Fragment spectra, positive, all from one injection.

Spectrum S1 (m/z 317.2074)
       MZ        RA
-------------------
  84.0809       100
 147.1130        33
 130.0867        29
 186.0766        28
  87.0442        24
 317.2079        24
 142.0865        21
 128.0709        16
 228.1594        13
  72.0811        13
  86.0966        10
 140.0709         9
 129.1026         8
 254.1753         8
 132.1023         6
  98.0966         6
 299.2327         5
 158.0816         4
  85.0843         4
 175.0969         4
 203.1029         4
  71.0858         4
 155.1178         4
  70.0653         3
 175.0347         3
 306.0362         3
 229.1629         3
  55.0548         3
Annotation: C15H29N2O5+; most likely C15H28N2O5 as [M+H]+. No structure assigned. Likely class: Carboxylic acids and derivatives. Observed at 1.2 min.
Chance of each structure for C15H28N2O5 [M+H]+: 9-[[(5S)-5-amino-5-carboxypentyl]amino]-9-oxononanoic acid, NC(CCCCNC(=O)CCCCCCCC(=O)O)C(=O)O (13%); 9-[[(1S)-5-amino-1-carboxypentyl]amino]-9-oxononanoic acid, NCCCCC(NC(=O)CCCCCCCC(=O)O)C(=O)O (in silico) (4%); other (83%)
Peaks: 72.0811 C4H10N+; 84.0809 C5H10N+; 86.0966 C5H12N+; 87.0442 C4H7O2+; 98.0966 C6H12N+; 128.0709 C6H10NO2+; 129.1026 C6H13N2O+; 130.0867 C6H12NO2+; 132.1023 C6H14NO2+; 140.0709 C7H10NO2+; 142.0865 C7H12NO2+; 147.1130 C6H15N2O2+; 158.0816 C7H12NO3+; 186.0766 C8H12NO4+; 228.1594 C12H22NO3+ (loss of C3H7NO2); 254.1753 C14H24NO3+ (loss of CH5NO2); 317.2079 C15H29N2O5+ precursor

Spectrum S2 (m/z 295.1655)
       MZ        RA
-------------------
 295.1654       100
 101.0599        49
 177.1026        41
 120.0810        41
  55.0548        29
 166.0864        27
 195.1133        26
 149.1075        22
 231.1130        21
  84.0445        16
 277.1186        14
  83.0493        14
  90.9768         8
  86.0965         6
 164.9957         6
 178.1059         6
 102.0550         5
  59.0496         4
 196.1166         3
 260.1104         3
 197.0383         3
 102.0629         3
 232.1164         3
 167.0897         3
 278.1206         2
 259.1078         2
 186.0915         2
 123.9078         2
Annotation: Tentatively H-Leu-Tyr-OH, CC(C)CC(N)C(=O)NC(Cc1ccc(O)cc1)C(=O)O or a related isomer (C15H22N2O4, [M+H]+). Likely class: Carboxylic acids and derivatives. This scan alone may not settle the call. Observed at 1.2 min.
Chance of each structure for C15H22N2O4 [M+H]+: Ile-Tyr, CCC(C)C(N)C(=O)NC(Cc1ccc(O)cc1)C(=O)O (6%); H-Leu-Tyr-OH, CC(C)CC(N)C(=O)NC(Cc1ccc(O)cc1)C(=O)O (4%); other (90%)
Peaks: 55.0548 C4H7+; 59.0496 C3H7O+; 83.0493 C5H7O+; 84.0445 C4H6NO+; 86.0965 C5H12N+; 101.0599 C5H9O2+; 102.0550 C4H8NO2+; 120.0810 C8H10N+; 149.1075 C9H13N2+; 166.0864 C9H12NO2+; 177.1026 C10H13N2O+; 186.0915 C12H12NO+; 195.1133 C10H15N2O2+; 231.1130 C13H15N2O2+ (loss of C2H8O2); 295.1654 C15H23N2O4+ precursor

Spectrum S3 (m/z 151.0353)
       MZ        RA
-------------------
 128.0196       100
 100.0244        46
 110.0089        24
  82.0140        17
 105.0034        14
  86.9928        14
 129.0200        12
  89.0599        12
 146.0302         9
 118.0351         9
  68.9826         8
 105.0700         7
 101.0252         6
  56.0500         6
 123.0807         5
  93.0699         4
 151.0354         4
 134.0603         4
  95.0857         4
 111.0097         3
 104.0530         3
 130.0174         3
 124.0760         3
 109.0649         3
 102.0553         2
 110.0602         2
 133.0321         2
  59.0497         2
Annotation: Reads as magnesium adduct ion (MgC5H7N2O2+). Observed at 1.2 min.

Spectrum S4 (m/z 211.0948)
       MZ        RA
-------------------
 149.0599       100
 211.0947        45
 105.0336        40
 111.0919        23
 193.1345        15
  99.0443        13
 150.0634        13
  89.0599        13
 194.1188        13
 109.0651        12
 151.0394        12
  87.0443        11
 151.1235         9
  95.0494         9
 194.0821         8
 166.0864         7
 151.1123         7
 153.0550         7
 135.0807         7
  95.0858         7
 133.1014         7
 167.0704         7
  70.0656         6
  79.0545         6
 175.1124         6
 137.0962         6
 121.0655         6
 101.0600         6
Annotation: Tentative composition C9H16NaO4+. This ion alone may not settle the call. Observed at 1.3 min.

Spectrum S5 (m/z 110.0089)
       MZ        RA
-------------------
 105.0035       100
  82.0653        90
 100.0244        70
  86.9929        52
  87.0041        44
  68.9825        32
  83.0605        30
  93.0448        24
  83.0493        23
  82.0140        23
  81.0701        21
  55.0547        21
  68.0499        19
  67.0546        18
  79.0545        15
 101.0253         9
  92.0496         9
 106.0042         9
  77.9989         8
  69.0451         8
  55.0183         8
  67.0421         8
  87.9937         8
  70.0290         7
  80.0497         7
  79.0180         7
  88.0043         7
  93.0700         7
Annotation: Reads as magnesium adduct ion (MgC3H4NO2+). Observed at 1.3 min.

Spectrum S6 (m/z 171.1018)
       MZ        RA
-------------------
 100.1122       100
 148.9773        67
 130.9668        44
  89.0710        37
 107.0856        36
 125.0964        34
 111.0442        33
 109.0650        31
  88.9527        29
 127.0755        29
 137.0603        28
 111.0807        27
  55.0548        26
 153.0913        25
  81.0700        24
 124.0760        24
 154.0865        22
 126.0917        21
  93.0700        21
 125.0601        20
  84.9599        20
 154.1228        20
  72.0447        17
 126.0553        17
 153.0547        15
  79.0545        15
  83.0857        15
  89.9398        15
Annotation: Losses from the precursor: H2O to 153.0913, CH2O2 to 125.0964, C2H4O2 to 111.0807, CH2O2 + H2O to 107.0856. By mass alone: 127.0755 C7H11O2+, 126.0917 C7H12NO+, 126.0553 C6H8NO2+, 125.0964 C8H13O+, 125.0601 C7H9O2+, 124.0760 C7H10NO+, 111.0807 C7H11O+, 111.0442 C6H7O2+, 109.0650 C7H9O+, 107.0856 C8H11+, 93.0700 C7H9+, 83.0857 C6H11+, 81.0700 C6H9+, 79.0545 C6H7+, 55.0548 C4H7+. Observed at 1.3 min.

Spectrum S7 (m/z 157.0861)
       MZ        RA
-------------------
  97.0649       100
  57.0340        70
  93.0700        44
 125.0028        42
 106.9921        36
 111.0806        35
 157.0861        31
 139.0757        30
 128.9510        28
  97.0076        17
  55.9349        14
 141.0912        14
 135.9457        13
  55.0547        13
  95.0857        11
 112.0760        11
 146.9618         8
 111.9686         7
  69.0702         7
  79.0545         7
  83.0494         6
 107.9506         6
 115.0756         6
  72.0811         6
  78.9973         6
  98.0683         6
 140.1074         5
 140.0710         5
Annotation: C8H13O3+; most likely C8H12O3 as [M+H]+. No structure assigned. Observed at 1.3 min.
Peaks: 55.0547 C4H7+; 57.0340 C3H5O+; 69.0702 C5H9+ (loss of C3H4O3); 79.0545 C6H7+ (loss of C2H6O3); 83.0494 C5H7O+ (loss of C3H6O2); 93.0700 C7H9+ (loss of CH2O2 + H2O); 95.0857 C7H11+ (loss of CH2O3); 97.0649 C6H9O+ (loss of C2H4O2); 111.0806 C7H11O+ (loss of CH2O2); 115.0756 C6H11O2+ (loss of C2H2O); 139.0757 C8H11O2+ (loss of H2O); 157.0861 C8H13O3+ precursor

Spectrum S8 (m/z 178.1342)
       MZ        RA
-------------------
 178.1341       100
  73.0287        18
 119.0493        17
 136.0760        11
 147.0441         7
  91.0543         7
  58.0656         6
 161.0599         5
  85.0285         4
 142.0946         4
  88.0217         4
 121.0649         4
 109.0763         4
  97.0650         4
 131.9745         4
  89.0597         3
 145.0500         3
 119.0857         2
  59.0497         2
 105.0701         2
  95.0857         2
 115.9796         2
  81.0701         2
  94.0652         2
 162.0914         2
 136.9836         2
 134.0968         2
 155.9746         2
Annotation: Tentative composition C10H16N3+. The call may need more than this one scan. Observed at 1.3 min.

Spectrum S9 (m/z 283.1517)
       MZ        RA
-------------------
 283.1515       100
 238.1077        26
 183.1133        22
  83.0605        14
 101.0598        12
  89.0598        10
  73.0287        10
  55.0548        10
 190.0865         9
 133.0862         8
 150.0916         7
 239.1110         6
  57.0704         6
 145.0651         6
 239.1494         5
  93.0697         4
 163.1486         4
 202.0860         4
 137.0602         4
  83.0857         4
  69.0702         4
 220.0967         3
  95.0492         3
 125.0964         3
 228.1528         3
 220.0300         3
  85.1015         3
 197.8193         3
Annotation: Tentative composition C13H24NaO5+. The call may need more than this one scan. Observed at 1.3 min.

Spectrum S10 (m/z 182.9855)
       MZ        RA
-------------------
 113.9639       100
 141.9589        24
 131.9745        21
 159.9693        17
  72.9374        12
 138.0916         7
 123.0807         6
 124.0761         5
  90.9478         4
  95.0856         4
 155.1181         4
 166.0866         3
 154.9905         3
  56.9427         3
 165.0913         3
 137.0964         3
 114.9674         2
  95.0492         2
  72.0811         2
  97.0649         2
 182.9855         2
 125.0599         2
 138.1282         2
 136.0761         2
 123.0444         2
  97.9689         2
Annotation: Reads as inorganic or metal-containing ion. Observed at 1.4 min.

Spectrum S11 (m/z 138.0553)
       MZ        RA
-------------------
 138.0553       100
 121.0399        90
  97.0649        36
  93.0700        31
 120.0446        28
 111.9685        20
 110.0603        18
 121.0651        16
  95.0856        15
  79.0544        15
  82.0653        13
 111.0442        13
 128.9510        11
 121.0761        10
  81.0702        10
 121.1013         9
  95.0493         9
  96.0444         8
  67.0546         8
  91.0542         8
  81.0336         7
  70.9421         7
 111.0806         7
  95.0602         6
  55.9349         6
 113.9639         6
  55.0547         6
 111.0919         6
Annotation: Tentative composition C7H8NO2+. Observed at 1.4 min.

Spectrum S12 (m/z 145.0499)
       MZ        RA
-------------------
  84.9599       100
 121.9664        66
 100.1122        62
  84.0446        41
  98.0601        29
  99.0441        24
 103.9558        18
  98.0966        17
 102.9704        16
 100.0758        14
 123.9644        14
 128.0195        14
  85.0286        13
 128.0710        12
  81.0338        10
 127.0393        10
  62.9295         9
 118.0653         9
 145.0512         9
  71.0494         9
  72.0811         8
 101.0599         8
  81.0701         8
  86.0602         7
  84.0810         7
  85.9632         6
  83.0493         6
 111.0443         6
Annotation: Composition C6H9O4+; not identified further. Much of the strong signal is not assigned to this ion. Observed at 1.4 min.

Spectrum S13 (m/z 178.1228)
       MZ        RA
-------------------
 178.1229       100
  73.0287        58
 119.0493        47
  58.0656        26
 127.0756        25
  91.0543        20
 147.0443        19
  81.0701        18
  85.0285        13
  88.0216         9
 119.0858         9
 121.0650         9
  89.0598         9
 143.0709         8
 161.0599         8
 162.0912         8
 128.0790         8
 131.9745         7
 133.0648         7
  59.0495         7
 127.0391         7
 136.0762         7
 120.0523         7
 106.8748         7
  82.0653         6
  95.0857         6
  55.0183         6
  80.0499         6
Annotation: C11H16NO+; most likely C11H15NO as [M+H]+. No structure assigned. Observed at 1.4 min.

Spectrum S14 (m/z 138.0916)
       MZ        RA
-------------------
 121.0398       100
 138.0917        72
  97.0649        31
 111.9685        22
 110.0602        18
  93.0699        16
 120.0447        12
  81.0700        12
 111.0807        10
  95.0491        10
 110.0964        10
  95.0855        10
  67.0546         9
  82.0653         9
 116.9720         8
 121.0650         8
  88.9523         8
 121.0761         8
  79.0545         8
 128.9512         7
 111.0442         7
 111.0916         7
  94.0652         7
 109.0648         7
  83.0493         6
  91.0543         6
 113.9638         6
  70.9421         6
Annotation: Tentative composition C8H12NO+. Observed at 1.4 min.

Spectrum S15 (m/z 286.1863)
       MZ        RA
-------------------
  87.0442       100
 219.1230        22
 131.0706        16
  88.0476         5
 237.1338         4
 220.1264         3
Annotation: C11H28NO7+; most likely C11H24O7 as [M+NH4]+. No structure assigned. Observed at 1.4 min.
Chance of each structure for C11H24O7 [M+NH4]+: COC(O)COCCOCCOCCOCCO (15%); other (85%)
Peaks: 87.0442 C4H7O2+; 131.0706 C6H11O3+; 219.1230 C10H19O5+ (loss of CH9NO2)

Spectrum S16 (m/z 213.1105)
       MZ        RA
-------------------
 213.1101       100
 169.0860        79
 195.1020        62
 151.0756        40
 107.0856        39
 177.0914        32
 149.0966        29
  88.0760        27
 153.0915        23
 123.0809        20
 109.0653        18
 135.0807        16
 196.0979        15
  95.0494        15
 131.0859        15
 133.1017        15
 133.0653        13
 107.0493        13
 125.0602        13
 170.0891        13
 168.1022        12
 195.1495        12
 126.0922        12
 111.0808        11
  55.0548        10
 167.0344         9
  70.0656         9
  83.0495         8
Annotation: By mass alone: 135.0807 C9H11O+, 107.0856 C8H11+, 107.0493 C7H7O+, 95.0494 C6H7O+, 88.0760 C4H10NO+, 70.0656 C4H8N+, 55.0548 C4H7+. Observed at 1.4 min.

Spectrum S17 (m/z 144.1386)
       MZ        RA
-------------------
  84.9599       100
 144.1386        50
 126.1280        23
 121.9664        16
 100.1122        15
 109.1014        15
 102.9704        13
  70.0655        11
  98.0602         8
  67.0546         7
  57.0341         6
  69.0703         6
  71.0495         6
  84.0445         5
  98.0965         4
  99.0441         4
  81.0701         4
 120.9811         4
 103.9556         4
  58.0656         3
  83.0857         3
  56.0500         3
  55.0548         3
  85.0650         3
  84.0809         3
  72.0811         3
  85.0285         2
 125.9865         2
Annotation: C8H18NO+; most likely C8H17NO as [M+H]+. No structure assigned. Observed at 1.5 min.

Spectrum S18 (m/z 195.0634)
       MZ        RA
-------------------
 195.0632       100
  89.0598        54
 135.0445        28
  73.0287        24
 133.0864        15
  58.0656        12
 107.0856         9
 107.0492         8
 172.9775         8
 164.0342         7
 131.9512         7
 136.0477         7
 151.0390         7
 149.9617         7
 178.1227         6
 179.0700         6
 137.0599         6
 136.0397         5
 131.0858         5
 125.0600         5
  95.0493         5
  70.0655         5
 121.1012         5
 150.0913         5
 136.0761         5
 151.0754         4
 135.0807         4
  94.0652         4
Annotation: Tentative composition C8H12NaO4+. This ion alone may not settle the call. Observed at 1.5 min.
Peaks: 73.0287 C3H5O2+; 89.0598 C4H9O2+; 95.0493 C6H7O+; 107.0492 C7H7O+ (loss of CH5NaO3); 125.0600 C7H9O2+ (loss of CH3NaO2); 135.0445 C8H7O2+ (loss of H5NaO2); 137.0599 C8H9O2+ (loss of H3NaO2); 195.0632 C8H12NaO4+ precursor

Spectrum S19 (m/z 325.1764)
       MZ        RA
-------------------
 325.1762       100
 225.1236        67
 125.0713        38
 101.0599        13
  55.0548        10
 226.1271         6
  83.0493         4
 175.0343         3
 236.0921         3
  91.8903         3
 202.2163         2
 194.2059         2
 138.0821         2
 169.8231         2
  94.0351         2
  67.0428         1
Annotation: Tentative composition C16H25N2O5+. This scan alone may not settle the call. Observed at 1.5 min.
Peaks: 55.0548 C4H7+; 83.0493 C5H7O+; 101.0599 C5H9O2+; 125.0713 C6H9N2O+; 175.0343 C5H7N2O5+; 225.1236 C11H17N2O3+; 236.0921 C12H14NO4+ (loss of C4H11NO); 325.1762 C16H25N2O5+ precursor

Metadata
Organism: Homo sapiens
Acquired on: Q Exactive
Study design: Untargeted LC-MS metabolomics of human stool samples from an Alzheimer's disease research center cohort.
Material: stool
Study: U19 Stanford ADRC Samples
Tags: metabolomics, stool samples
Accession: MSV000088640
